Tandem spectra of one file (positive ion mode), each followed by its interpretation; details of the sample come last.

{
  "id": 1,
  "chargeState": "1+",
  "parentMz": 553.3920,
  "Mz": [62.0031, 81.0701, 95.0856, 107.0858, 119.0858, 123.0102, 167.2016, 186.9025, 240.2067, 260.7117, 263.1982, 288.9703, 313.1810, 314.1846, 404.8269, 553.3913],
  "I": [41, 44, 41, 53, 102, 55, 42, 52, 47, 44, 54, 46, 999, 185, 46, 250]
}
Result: Ion formula probably C30H58NaO5S+. (p = 0.71). tR 8.0 min.
Peaks:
  81.0701 = C6H9+
  95.0856 = C7H11+
  107.0858 = C8H11+
  119.0858 = C9H11+
  263.1982 = C15H28NaO2+
  313.1810 = C15H30NaO3S+
  553.3913 = precursor
Structure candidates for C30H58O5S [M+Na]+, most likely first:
  Didodecyl 3,3'-sulphinylbispropionate, CCCCCCCCCCCCOC(=O)CC[S+]([O-])CCC(=O)OCCCCCCCCCCCC (37%)
  something else (63%)

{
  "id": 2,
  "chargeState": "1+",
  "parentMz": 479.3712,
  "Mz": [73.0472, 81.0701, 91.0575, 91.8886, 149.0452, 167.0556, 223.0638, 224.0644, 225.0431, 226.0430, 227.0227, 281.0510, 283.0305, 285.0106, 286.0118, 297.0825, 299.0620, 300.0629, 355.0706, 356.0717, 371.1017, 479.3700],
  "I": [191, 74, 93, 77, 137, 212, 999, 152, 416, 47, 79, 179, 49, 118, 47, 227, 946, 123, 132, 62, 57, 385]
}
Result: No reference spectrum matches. No formula scored well. Small ions: 149.0452 C5H9O5+, 81.0701 C6H9+. tR 6.3 min.

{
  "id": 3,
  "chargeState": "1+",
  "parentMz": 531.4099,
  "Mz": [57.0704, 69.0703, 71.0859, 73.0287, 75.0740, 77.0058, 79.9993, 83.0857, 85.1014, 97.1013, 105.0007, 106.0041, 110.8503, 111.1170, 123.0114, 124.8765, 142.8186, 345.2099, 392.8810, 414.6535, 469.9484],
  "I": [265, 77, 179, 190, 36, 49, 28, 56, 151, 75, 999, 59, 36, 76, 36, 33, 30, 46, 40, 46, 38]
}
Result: Likely CCCCCCCCCCCCOC(=O)CCSCCC(=O)OCCCCCCC(O)CCCCC or a close isomer (C30H58O5S, [M+H]+). Likely class: Carboxylic acids and derivatives. (p = 0.85). tR 8.0 min.
Peaks:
  57.0704 = C4H9+
  69.0703 = C5H9+
  71.0859 = C5H11+
  73.0287 = C3H5O2+
  77.0058 = C2H5OS+
  83.0857 = C6H11+
  85.1014 = C6H13+
  97.1013 = C7H13+
  105.0007 = C3H5O2S+
  111.1170 = C8H15+
  345.2099 = C18H33O4S+
Structure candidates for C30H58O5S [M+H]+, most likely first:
  Didodecyl 3,3'-sulphinylbispropionate, CCCCCCCCCCCCOC(=O)CC[S+]([O-])CCC(=O)OCCCCCCCCCCCC (30%)
  CCCCCCCCCCCCOC(=O)CCSCCC(=O)OCCCCCCC(O)CCCCC (5%)
  CCCCCCCCCCCCOC(=O)CCSCC(O)C(=O)OCCCCCCCCCCCC (4%)
  CC(C)CCCCCCCCCOC(=O)CC[S+]([O-])CCC(=O)OCCCCCCCCCC(C)C (in silico) (3%)
  CCCCCCCCCCCCOC(=O)CCSCCC(=O)OCCCCCCCCCCCCO (in silico) (3%)
  something else (55%)

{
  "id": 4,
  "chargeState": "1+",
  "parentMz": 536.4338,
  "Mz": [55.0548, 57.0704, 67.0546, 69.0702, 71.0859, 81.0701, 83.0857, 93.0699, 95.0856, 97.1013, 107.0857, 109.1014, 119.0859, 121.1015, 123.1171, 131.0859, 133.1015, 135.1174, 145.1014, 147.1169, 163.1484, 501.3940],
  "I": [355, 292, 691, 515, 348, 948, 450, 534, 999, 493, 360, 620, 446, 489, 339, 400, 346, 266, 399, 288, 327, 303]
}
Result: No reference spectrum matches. No formula scored well. Small ions: 163.1484 C12H19+, 147.1169 C11H15+, 145.1014 C11H13+, 135.1174 C10H15+, 133.1015 C10H13+, 131.0859 C10H11+, 123.1171 C9H15+, 121.1015 C9H13+, 119.0859 C9H11+, 109.1014 C8H13+, 107.0857 C8H11+, 97.1013 C7H13+, 95.0856 C7H11+, 93.0699 C7H9+, 83.0857 C6H11+, 81.0701 C6H9+, 71.0859 C5H11+, 69.0702 C5H9+, 67.0546 C5H7+, 57.0704 C4H9+, 55.0548 C4H7+. tR 6.8 min.

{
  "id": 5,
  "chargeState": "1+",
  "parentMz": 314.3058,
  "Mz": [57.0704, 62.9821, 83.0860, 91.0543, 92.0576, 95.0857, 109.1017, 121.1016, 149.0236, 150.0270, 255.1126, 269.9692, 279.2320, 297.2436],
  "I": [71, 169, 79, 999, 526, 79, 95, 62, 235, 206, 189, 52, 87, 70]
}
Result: Ion formula probably C19H40NO2+. The call may need more than this one scan. Much of the strong signal is not assigned to this ion. tR 5.7 min.

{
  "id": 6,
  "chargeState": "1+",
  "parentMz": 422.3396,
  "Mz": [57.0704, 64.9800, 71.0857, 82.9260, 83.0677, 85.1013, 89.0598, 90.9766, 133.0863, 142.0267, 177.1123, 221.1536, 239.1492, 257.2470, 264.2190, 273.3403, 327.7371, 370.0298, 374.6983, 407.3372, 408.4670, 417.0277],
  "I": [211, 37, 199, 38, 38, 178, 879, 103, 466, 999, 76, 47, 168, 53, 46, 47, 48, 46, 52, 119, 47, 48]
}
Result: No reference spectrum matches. No formula scored well. Small ions: 133.0863 C6H13O3+, 89.0598 C4H9O2+, 85.1013 C6H13+, 71.0857 C5H11+, 57.0704 C4H9+. Possible markers: 133.0863 (polyethylene glycol unit), 89.0598 (polyethylene glycol unit). tR 6.0 min.

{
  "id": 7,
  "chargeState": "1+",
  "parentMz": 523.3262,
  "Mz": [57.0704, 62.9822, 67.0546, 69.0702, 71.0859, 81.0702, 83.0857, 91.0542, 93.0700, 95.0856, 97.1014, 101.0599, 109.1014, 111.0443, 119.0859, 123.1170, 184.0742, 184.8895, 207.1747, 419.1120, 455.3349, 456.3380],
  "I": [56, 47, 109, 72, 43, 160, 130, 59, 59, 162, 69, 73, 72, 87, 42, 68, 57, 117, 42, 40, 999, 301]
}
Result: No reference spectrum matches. No formula scored well. Small ions: 123.1170 C9H15+, 111.0443 C6H7O2+, 109.1014 C8H13+, 101.0599 C5H9O2+, 97.1014 C7H13+, 95.0856 C7H11+, 93.0700 C7H9+, 91.0542 C7H7+, 83.0857 C6H11+, 81.0702 C6H9+, 69.0702 C5H9+, 67.0546 C5H7+, 57.0704 C4H9+. tR 6.8 min.

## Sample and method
Source: Homo sapiens
MS platform: Q Exactive
Study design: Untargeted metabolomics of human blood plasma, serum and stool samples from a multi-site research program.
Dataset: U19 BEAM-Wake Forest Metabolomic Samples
Keywords: Serum, Plasma, Fecal
Repository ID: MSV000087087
